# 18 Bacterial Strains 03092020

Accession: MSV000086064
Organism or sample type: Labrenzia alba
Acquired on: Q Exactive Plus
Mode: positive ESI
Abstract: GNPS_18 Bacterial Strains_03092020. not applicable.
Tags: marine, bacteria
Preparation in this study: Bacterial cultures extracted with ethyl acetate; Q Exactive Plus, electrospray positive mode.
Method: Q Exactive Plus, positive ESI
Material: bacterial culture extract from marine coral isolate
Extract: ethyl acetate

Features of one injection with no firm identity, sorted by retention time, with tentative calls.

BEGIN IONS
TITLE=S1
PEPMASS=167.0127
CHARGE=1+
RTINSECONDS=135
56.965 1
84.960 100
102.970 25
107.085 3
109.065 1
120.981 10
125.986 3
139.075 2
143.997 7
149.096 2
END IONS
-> Likely calcium adduct ion: CaC5H7N2O2+.

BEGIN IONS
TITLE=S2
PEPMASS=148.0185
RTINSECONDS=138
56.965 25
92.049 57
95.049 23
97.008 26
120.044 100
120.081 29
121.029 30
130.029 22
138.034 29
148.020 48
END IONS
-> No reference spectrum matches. No confident formula.

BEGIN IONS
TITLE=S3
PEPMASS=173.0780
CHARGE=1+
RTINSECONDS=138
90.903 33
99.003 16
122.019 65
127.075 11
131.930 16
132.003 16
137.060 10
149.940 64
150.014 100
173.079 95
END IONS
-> Ion formula probably C6H14NaO4+. Another ion of the same compound would help confirm this. Some main peaks are unassigned, so the spectrum may be mixed.

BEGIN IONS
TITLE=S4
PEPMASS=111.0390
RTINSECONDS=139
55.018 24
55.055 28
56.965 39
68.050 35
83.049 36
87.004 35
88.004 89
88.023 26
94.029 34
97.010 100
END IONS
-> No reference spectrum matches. No confident formula.

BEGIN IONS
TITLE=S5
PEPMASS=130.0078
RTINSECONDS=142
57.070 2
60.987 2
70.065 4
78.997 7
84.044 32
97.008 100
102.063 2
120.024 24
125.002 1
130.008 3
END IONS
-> Likely aluminium adduct ion: AlC3H5NO3+.

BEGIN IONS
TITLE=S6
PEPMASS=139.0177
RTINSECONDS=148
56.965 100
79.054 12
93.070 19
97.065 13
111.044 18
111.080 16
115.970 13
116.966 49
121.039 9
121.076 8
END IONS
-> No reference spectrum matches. No confident formula.

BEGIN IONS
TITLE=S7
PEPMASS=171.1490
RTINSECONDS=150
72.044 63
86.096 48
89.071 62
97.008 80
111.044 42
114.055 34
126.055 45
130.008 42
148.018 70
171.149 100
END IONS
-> C9H19N2O+; most likely C9H18N2O as [M+H]+. No structure assigned. A better scan would help confirm this.
Annotated peaks: 72.044 C3H6NO+ (C6H13N lost) | 86.096 C5H12N+ (C4H7NO lost) | 89.071 C3H9N2O+ (C6H10 lost) | 171.149 C9H19N2O+ (precursor)
Structure candidates for C9H18N2O [M+H]+, most likely first: 3-Cyclohexyl-1,1-dimethylurea, CN(C)C(=O)NC1CCCCC1, p=0.35 | none of these, p=0.65

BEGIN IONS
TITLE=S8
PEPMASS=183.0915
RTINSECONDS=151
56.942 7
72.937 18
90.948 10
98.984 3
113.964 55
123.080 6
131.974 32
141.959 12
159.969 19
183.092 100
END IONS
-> Likely inorganic or metal-containing ion. A better scan would help confirm this.

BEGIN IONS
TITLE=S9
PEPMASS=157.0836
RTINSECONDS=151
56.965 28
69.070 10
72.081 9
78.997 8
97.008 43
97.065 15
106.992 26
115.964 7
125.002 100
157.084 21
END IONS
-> Ion formula probably C6H14NaO3+. Some main peaks are unassigned, so the spectrum may be mixed.

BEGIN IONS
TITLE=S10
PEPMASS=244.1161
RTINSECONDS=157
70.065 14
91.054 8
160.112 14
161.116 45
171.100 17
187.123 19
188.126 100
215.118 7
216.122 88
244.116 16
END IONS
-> Composition C14H15N2O2+; not identified further. The selected precursor is its M+1 isotope peak.

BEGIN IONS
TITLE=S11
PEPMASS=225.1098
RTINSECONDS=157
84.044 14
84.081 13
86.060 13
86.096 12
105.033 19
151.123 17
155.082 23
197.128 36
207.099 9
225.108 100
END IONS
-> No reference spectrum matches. No confident formula. Losses from the precursor: H2O to 207.099. Fragments with one fitting formula: 155.082 C7H11N2O2+, 151.123 C9H15N2+, 86.096 C5H12N+, 86.060 C4H8NO+, 84.081 C5H10N+.

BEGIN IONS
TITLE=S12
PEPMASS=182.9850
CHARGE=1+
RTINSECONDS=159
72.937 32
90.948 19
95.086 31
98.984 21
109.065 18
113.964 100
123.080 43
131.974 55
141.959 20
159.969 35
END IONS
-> Likely inorganic or metal-containing ion. A better scan would help confirm this.

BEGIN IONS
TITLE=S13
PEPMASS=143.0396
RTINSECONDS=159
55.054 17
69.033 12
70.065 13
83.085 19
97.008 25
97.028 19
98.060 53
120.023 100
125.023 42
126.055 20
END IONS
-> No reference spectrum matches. No confident formula. Fragments with one fitting formula: 70.065 C4H8N+.

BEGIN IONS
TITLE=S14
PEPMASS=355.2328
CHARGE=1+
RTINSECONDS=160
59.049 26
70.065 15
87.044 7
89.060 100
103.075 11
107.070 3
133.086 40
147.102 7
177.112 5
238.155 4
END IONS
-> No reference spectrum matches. No confident formula. Fragments with one fitting formula: 103.075 C5H11O2+, 89.060 C4H9O2+, 87.044 C4H7O2+, 70.065 C4H8N+, 59.049 C3H7O+.

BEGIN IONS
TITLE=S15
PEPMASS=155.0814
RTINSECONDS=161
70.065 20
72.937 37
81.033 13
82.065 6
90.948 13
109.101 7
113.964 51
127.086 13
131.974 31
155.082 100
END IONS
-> Composition C7H11N2O2+; not identified further.

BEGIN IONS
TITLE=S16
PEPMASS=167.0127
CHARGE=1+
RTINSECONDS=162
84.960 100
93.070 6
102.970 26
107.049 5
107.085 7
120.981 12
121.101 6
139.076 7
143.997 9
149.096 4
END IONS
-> Likely inorganic or metal-containing ion.

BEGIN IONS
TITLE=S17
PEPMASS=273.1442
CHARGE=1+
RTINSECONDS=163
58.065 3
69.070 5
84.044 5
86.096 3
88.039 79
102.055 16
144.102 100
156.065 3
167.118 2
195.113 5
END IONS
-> Ion formula probably C12H21N2O5+. Likely class: Carboxylic acids and derivatives.
Annotated peaks: 69.070 C5H9+ | 84.044 C4H6NO+ | 88.039 C3H6NO2+ | 102.055 C4H8NO2+ | 144.102 C7H14NO2+ | 195.113 C10H15N2O2+ (C2H6O3 lost)

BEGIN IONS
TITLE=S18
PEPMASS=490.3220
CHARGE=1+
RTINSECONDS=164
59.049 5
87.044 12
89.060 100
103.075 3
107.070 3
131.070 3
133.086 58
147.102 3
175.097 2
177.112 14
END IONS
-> Likely COCCOCCOCCOCCOCCOCCOCCOCCOCCOCCO (C21H44O11, [M+NH4]+). Likely class: Organooxygen compounds.
Annotated peaks: 59.049 C3H7O+ | 87.044 C4H7O2+ | 89.060 C4H9O2+ | 133.086 C6H13O3+ | 177.112 C8H17O4+
Structure candidates for C21H44O11 [M+NH4]+, most likely first: COCCOCCOCCOCCOCCOCCOCCOCCOCCOCCO, p=0.72 | none of these, p=0.28

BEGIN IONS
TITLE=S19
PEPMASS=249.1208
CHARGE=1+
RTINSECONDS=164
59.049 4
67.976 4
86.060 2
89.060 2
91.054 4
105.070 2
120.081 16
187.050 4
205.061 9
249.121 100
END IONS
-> C11H18N2NaO3+; most likely C11H18N2O3 as [M+Na]+. No structure assigned. A better scan would help confirm this.
Annotated peaks: 59.049 C3H7O+ | 86.060 C4H8NO+ | 91.054 C7H7+ | 105.070 C8H9+ | 120.081 C8H10N+ | 249.121 C11H18N2NaO3+ (precursor)

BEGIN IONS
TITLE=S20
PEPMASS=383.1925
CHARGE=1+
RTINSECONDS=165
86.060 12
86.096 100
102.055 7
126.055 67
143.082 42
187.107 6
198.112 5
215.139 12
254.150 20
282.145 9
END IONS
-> C17H27N4O6+; most likely C17H26N4O6 as [M+H]+. No structure assigned.
Annotated peaks: 86.060 C4H8NO+ | 86.096 C5H12N+ | 102.055 C4H8NO2+ | 126.055 C6H8NO2+ | 143.082 C6H11N2O2+ | 187.107 C8H15N2O3+ | 198.112 C10H16NO3+ | 215.139 C10H19N2O3+ | 254.150 C12H20N3O3+ | 282.145 C13H20N3O4+

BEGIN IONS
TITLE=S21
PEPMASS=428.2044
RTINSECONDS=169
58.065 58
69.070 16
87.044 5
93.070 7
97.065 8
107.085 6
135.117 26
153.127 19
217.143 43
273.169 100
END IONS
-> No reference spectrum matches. Candidate ion formulas, none certain: C17H35NO9P+ (score 0.81, explains 100%); C22H31NNaO6+ (score 0.15, explains 100%). Assuming C17H35NO9P+: peaks explained: 273.169 C14H25O5+, 217.143 C11H21O4+, 153.127 C10H17O+, 135.117 C10H15+, 107.085 C8H11+, 97.065 C6H9O+, 93.070 C7H9+, 87.044 C4H7O2+, 69.070 C5H9+, 58.065 C3H8N+.

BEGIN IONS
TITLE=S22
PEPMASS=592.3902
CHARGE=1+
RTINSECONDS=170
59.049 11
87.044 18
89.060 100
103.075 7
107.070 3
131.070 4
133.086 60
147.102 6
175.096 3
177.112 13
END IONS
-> C26H58NO13+; most likely C26H54O13 as [M+NH4]+. No structure assigned. Likely class: Organooxygen compounds.
Annotated peaks: 59.049 C3H7O+ | 87.044 C4H7O2+ | 89.060 C4H9O2+ | 103.075 C5H11O2+ | 133.086 C6H13O3+ | 147.102 C7H15O3+ | 177.112 C8H17O4+
Structure candidates for C26H54O13 [M+NH4]+, most likely first: CCOCCOCCOCCOCCOCCOCCOCCOCCOCCOCCOCCOCCO, p=0.16 | OCCOCCOCCOCCOCCOCCCCOCCOCCOCCOCCOCCOCCO, p=0.09 | none of these, p=0.75

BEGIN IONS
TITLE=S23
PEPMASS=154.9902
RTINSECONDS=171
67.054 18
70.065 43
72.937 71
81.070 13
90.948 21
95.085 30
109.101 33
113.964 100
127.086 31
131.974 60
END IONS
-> Likely iron adduct ion: FeC4H7N2O+.

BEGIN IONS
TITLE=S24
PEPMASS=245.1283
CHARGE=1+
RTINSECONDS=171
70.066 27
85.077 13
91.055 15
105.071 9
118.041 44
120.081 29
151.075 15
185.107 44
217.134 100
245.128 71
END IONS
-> C14H17N2O2+; most likely C14H16N2O2 as [M+H]+. No structure assigned.
Annotated peaks: 70.066 C4H8N+ | 85.077 C4H9N2+ | 118.041 C8H6O+• | 120.081 C8H10N+ | 151.075 C9H11O2+ (C5H6N2 lost) | 185.107 C12H13N2+ (C2H4O2 lost) | 217.134 C13H17N2O+ (CO lost) | 245.128 C14H17N2O2+ (precursor)
Structure candidates for C14H16N2O2 [M+H]+, most likely first: cyclo(L-Phe-D-Pro), O=C1NC(Cc2ccccc2)C(=O)N2CCCC12, p=0.19 | none of these, p=0.81

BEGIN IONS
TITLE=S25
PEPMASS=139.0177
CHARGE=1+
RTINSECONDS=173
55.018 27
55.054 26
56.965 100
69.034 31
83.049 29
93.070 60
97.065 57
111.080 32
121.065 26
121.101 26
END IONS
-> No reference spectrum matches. No confident formula. Fragments with one fitting formula: 55.054 C4H7+.

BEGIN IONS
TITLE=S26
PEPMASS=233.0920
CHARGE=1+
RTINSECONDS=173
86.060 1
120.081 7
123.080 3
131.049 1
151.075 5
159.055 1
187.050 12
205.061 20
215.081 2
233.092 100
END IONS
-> Likely nalidixic acid, CCn1cc(C(=O)O)c(=O)c2ccc(C)nc21 (C12H12N2O3, [M+H]+). Likely class: Diazanaphthalenes.
Annotated peaks: 86.060 C4H8NO+ | 120.081 C8H10N+ | 123.080 C8H11O+ | 131.049 C9H7O+ | 151.075 C9H11O2+ (C3H2N2O lost) | 159.055 C9H7N2O+ (C3H6O2 lost) | 187.050 C10H7N2O2+ (C2H6O lost) | 205.061 C10H9N2O3+ (C2H4 lost) | 215.081 C12H11N2O2+ (H2O lost) | 233.092 C12H13N2O3+ (precursor)
Structure candidates for C12H12N2O3 [M+H]+, most likely first: nalidixic acid, CCn1cc(C(=O)O)c(=O)c2ccc(C)nc21, p=0.84 | 1-ethyl-7-methyl-4-oxo-1,8-naphthyridine-2-carboxylic acid, CCn1c(C(=O)O)cc(=O)c2ccc(C)nc21, p=0.07 | none of these, p=0.09

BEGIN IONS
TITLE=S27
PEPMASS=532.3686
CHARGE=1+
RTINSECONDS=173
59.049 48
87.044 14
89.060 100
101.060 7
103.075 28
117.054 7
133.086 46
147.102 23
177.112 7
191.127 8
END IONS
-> C24H54NO11+; most likely C24H50O11 as [M+NH4]+. No structure assigned. Likely class: Organooxygen compounds.
Annotated peaks: 59.049 C3H7O+ | 87.044 C4H7O2+ | 89.060 C4H9O2+ | 101.060 C5H9O2+ | 103.075 C5H11O2+ | 117.054 C5H9O3+ | 133.086 C6H13O3+ | 147.102 C7H15O3+ | 177.112 C8H17O4+ | 191.127 C9H19O4+
Structure candidates for C24H50O11 [M+NH4]+, most likely first: COCCOCCOCCOCCOCCOCCOCCOCCOCCOCCOC(C)C, p=0.17 | none of these, p=0.83

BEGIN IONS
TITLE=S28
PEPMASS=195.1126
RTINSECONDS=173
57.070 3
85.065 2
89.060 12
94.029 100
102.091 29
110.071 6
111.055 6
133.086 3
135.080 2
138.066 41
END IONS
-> Ion formula probably C10H15N2O2+. Another ion of the same compound would help confirm this.
Annotated peaks: 94.029 C5H4NO+ | 102.091 C5H12NO+ (C5H3NO lost) | 111.055 C5H7N2O+ (C5H8O lost)

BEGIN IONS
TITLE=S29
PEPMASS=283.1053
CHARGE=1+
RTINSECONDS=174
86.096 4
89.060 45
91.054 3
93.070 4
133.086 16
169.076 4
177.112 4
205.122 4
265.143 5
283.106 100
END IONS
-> C14H16N2NaO3+; most likely C14H16N2O3 as [M+Na]+. No structure assigned.
Annotated peaks: 86.096 C5H12N+ | 91.054 C7H7+ | 93.070 C7H9+ | 169.076 C11H9N2+ | 283.106 C14H16N2NaO3+ (precursor)
Structure candidates for C14H16N2O3 [M+Na]+, most likely first: cyclo(tyrosyl-prolyl), O=C1NC(Cc2ccc(O)cc2)C(=O)N2CCCC12, p=0.11 | none of these, p=0.89

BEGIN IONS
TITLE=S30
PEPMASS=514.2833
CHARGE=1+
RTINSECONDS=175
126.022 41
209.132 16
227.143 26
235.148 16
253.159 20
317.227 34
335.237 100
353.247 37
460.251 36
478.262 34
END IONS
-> Tentatively 7-oxo-taurodeoxycholate, CC(CCC(=O)NCCS(=O)(=O)O)C1CCC2C3C(=O)CC4CC(O)CCC4(C)C3CC(O)C12C (C26H43NO7S, [M+H]+).
Annotated peaks: 126.022 C2H8NO3S+ | 209.132 C16H17+ | 227.143 C16H19O+ | 235.148 C18H19+ | 253.159 C18H21O+ | 317.227 C24H29+ | 335.237 C24H31O+ | 353.247 C24H33O2+ | 460.251 C26H38NO4S+ (3 H2O lost) | 478.262 C26H40NO5S+ (2 H2O lost)
Structure candidates for C26H43NO7S [M+H]+, most likely first: 7-oxo-taurodeoxycholate, CC(CCC(=O)NCCS(=O)(=O)O)C1CCC2C3C(=O)CC4CC(O)CCC4(C)C3CC(O)C12C, p=0.54 | none of these, p=0.46

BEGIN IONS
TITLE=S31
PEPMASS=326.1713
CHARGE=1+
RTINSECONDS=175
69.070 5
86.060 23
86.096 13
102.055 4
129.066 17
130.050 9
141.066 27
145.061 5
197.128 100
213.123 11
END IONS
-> Ion formula probably C15H24N3O5+.
Annotated peaks: 69.070 C5H9+ | 86.060 C4H8NO+ | 86.096 C5H12N+ | 129.066 C5H9N2O2+ | 130.050 C5H8NO3+ | 141.066 C6H9N2O2+ | 145.061 C5H9N2O3+ | 197.128 C10H17N2O2+ | 213.123 C10H17N2O3+

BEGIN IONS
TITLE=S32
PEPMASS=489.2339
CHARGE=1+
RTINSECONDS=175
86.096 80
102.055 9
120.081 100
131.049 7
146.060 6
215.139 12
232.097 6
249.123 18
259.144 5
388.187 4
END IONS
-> Ion formula probably C24H33N4O7+.
Annotated peaks: 86.096 C5H12N+ | 102.055 C4H8NO2+ | 120.081 C8H10N+ | 131.049 C9H7O+ | 146.060 C9H8NO+ | 215.139 C10H19N2O3+ | 232.097 C13H14NO3+ | 249.123 C13H17N2O3+ | 259.144 C15H19N2O2+ | 388.187 C20H26N3O5+

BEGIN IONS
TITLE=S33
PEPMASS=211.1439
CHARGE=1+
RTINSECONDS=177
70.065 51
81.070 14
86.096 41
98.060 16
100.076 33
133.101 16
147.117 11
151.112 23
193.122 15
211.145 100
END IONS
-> Tentatively Cyclo(proline-leucine), CC(C)CC1NC(=O)C2CCCN2C1=O or a related isomer (C11H18N2O2, [M+H]+).
Annotated peaks: 70.065 C4H8N+ | 81.070 C6H9+ | 86.096 C5H12N+ | 98.060 C5H8NO+ | 100.076 C5H10NO+ | 133.101 C10H13+ (CH6N2O2 lost) | 151.112 C10H15O+ (CH4N2O lost) | 211.145 C11H19N2O2+ (precursor)
Structure candidates for C11H18N2O2 [M+H]+, most likely first: Cyclo(proline-leucine), CC(C)CC1NC(=O)C2CCCN2C1=O, p=0.18 | none of these, p=0.82

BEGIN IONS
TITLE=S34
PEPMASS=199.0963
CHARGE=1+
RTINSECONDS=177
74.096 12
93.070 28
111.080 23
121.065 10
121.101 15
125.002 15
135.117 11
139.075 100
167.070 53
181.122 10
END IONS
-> C10H15O4+; most likely C10H14O4 as [M+H]+. No structure assigned.
Annotated peaks: 93.070 C7H9+ | 111.080 C7H11O+ (C3H4O3 lost) | 121.065 C8H9O+ (C2H6O3 lost) | 121.101 C9H13+ (CH2O4 lost) | 139.075 C8H11O2+ (C2H4O2 lost) | 167.070 C9H11O3+ (CH4O lost)
